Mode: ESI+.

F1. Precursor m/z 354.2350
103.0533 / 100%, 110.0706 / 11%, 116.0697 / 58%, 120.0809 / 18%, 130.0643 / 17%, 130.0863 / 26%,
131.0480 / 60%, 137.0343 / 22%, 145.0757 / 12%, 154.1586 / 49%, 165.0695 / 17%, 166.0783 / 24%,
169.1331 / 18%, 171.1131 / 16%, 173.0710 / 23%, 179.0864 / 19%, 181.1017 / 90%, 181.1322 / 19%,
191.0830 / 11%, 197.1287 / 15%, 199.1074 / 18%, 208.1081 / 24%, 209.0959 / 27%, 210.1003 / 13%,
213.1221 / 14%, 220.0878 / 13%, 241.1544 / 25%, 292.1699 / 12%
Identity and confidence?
By mass alone: 154.1586 C10H20N+, 116.0697 C5H10NO2+. Retention 4.9 min.

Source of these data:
Source: Photorhabdus or Xenorhabdus
Mass spectrometer: impact
Preparation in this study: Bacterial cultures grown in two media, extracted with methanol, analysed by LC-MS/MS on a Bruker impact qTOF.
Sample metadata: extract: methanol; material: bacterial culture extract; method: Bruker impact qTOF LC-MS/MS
Title: PhotoXeno Thai screen
